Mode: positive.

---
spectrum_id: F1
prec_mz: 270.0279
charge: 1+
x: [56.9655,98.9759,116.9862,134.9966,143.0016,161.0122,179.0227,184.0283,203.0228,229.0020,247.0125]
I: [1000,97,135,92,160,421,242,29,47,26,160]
Likely calcium adduct ion: CaC9H12NO6+. RT 6.8 min.

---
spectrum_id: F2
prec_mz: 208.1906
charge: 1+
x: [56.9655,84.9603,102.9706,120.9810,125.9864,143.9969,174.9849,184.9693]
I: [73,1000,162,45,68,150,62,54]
Ion formula probably C10H26NO3+. The call may need more than this one scan. Much of the strong signal is not assigned to this ion. RT 6.7 min.

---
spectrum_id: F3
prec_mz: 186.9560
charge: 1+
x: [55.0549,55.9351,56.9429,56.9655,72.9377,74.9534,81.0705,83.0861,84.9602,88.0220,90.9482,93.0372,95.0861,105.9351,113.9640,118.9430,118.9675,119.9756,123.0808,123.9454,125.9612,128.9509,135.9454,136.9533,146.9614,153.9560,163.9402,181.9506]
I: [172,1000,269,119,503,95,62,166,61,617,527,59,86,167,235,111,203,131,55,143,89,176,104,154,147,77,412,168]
Likely inorganic or metal-containing ion. RT 6.7 min.

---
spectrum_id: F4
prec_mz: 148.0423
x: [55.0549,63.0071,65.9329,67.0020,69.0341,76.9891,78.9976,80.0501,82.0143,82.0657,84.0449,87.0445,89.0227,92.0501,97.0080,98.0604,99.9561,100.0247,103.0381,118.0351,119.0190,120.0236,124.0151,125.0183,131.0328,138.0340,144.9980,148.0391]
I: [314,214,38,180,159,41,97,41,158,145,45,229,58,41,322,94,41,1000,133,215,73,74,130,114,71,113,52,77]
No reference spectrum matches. No confident formula. By mass alone: 98.0604 C5H8NO+, 87.0445 C4H7O2+, 82.0657 C5H8N+, 69.0341 C4H5O+, 55.0549 C4H7+. RT 6.9 min.

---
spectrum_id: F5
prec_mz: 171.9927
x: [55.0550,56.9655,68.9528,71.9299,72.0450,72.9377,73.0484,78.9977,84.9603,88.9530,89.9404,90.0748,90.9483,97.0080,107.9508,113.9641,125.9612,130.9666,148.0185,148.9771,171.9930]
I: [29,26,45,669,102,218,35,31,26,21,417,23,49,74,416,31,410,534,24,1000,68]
Likely inorganic or metal-containing ion. RT 6.9 min.

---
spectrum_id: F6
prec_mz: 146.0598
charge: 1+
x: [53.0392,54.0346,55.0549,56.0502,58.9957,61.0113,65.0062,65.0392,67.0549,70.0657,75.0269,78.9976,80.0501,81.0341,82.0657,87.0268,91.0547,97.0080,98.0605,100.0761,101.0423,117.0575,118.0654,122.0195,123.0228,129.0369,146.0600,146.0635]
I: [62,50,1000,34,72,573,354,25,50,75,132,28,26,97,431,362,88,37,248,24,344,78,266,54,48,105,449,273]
Ion formula probably C9H8NO+. RT 6.8 min.

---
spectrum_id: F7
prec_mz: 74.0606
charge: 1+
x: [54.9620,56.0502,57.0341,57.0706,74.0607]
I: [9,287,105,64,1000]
Ion formula probably C3H8NO+. RT 6.9 min.
Peaks:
56.0502 = C3H6N+ (loss of H2O)
57.0341 = C3H5O+ (loss of NH3)
74.0607 = precursor
Candidates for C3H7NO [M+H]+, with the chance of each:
2-aminoprop-2-en-1-ol, C=C(N)CO: 15%
N-Methylacetamide, CNC(C)=O: 11%
Propanamide, CCC(N)=O: 9%
3-aminoprop-2-en-1-ol, NC=CCO: 8%
Aminoacetone, CC(=O)CN: 7%
none of these: 50%

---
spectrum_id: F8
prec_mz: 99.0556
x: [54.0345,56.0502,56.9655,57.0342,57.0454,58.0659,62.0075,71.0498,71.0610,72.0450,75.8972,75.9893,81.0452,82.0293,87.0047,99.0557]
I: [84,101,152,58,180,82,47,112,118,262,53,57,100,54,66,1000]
C4H7N2O+; most likely C4H6N2O as [M+H]+. No structure assigned. RT 6.9 min.
Peaks:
54.0345 = C3H4N+ (loss of CH3NO)
56.0502 = C3H6N+ (loss of HNCO)
57.0342 = C3H5O+ (loss of CH2N2)
57.0454 = C2H5N2+ (loss of C2H2O)
71.0610 = C3H7N2+ (loss of CO)
72.0450 = C3H6NO+ (loss of HCN)
81.0452 = C4H5N2+ (loss of H2O)
82.0293 = C4H4NO+ (loss of NH3)
99.0557 = precursor

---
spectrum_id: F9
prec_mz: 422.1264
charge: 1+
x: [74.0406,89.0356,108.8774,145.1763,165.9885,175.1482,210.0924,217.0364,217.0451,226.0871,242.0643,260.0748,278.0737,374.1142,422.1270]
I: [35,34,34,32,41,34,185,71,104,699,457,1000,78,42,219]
C15H29NNaO7S2+; most likely C15H29NO7S2 as [M+Na]+. No structure assigned. This ion alone may not settle the call. RT 6.7 min.
Peaks:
217.0364 = C9H13O2S2+
422.1270 = precursor

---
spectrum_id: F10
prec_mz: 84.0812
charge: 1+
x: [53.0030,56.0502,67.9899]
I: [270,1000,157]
Ion formula probably C5H10N+. RT 6.8 min.
Peaks:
56.0502 = C3H6N+ (loss of C2H4)
Candidates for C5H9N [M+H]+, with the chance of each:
Pentanenitrile, CCCCC#N: 7%
2-Methylbutyronitrile, CCC(C)C#N: 4%
1-methyl-1-azaspiro[2.2]pentane, CN1CC12CC2: 3%
none of these: 86%

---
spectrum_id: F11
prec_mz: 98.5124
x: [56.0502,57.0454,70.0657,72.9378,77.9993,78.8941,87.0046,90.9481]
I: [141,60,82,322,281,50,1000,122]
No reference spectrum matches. No confident formula. RT 6.9 min.

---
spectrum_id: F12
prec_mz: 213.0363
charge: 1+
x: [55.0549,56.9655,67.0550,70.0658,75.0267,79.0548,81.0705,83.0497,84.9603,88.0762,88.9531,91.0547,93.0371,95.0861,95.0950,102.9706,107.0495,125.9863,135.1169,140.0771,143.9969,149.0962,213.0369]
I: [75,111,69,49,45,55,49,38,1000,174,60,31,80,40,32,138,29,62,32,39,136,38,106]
Ion formula probably C7H10NaO6+. Much of the strong signal is not assigned to this ion. RT 6.9 min.

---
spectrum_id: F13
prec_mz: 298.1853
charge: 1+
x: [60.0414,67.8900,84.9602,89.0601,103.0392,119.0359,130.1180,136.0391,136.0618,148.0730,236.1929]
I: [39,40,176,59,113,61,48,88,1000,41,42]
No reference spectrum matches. No confident formula. By mass alone: 89.0601 C4H9O2+. RT 6.8 min.

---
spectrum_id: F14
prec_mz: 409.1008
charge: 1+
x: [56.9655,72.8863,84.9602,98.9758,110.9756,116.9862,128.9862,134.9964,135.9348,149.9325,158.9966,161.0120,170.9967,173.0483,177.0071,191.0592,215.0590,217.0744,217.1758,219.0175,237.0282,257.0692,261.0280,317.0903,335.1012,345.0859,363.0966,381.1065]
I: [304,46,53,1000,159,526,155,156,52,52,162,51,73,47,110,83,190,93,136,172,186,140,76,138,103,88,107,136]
Likely calcium adduct ion: CaC14H25O11+. RT 6.9 min.

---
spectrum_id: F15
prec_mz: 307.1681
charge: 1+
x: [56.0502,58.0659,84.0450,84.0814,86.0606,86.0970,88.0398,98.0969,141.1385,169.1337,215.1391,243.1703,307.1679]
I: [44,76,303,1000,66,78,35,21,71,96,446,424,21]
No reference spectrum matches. Candidate ion formulas, none certain: C13H27N2O4S+ (score 0.80, explains 86%). Top candidate: [M+H]+ of C13H26N2O4S. Assuming C13H27N2O4S+: peaks explained: 243.1703 C12H23N2O3+, 215.1391 C10H19N2O3+, 169.1337 C9H17N2O+, 141.1385 C8H17N2+, 86.0970 C5H12N+, 86.0606 C4H8NO+, 84.0814 C5H10N+, 84.0450 C4H6NO+, 58.0659 C3H8N+, 56.0502 C3H6N+. RT 6.8 min.

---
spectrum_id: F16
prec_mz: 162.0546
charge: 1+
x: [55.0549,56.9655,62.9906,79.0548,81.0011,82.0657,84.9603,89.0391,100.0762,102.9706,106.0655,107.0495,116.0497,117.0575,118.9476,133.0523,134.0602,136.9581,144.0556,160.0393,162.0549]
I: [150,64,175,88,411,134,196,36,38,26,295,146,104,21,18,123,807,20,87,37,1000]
C9H8NO2+; most likely C9H7NO2 as [M+H]+. No structure assigned. Likely class: Indoles and derivatives. RT 6.8 min.
Peaks:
79.0548 = C6H7+ (loss of C3HNO2)
89.0391 = C7H5+ (loss of C2H3NO2)
106.0655 = C7H8N+ (loss of C2O2)
107.0495 = C7H7O+ (loss of C2HNO)
116.0497 = C8H6N+ (loss of CH2O2)
133.0523 = C8H7NO+•
134.0602 = C8H8NO+ (loss of CO)
162.0549 = precursor
Candidates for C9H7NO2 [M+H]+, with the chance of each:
5-hydroxy-1H-indole-3-carbaldehyde, O=Cc1c[nH]c2ccc(O)cc12: 10%
6-hydroxy-1H-indole-3-carbaldehyde, O=Cc1c[nH]c2cc(O)ccc12: 6%
none of these: 84%

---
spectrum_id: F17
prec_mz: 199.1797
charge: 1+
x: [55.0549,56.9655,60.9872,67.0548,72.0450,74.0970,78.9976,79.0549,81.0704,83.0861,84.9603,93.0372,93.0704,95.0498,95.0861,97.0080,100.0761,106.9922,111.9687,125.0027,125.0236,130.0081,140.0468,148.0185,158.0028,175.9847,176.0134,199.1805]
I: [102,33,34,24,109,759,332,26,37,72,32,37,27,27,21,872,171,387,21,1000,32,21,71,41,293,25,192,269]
C11H23N2O+; most likely C11H22N2O as [M+H]+. No structure assigned. Much of the strong signal is not assigned to this ion. RT 6.7 min.

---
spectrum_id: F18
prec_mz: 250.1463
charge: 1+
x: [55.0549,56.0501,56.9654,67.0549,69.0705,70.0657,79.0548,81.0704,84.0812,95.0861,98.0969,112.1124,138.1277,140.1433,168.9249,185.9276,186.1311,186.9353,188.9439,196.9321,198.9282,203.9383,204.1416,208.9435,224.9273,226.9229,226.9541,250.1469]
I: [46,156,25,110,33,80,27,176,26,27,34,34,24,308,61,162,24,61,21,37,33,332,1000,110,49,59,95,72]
Tentatively (9-amino-9-carboxynonyl)-methyl-oxidosulfanium, C[S+]([O-])CCCCCCCCC(N)C(=O)O or a related isomer (C11H23NO3S, [M+H]+). RT 6.7 min.
Peaks:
55.0549 = C4H7+
56.0501 = C3H6N+
67.0549 = C5H7+
70.0657 = C4H8N+
81.0704 = C6H9+
140.1433 = C9H18N+
204.1416 = C10H22NOS+ (loss of CH2O2)
250.1469 = precursor
Candidates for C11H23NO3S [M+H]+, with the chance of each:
(9-amino-9-carboxynonyl)-methyl-oxidosulfanium, C[S+]([O-])CCCCCCCCC(N)C(=O)O: 40%
none of these: 60%

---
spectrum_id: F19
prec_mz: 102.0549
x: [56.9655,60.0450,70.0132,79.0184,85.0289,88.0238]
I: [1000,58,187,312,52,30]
Ion formula probably C4H8NO2+. Much of the strong signal is not assigned to this ion. RT 6.9 min.

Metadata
Source: Arabidopsis thaliana
Mass spectrometer: Q Exactive
Genotype: sulfotransferase 2a mutant
Method: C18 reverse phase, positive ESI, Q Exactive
Setting: ambient light
Treatment: wounding
Extract: methanol-water (1:1)
Material: leaves
Time: 3 h after wounding
Data set: Athaliana WT mutant 0-6h positive mode
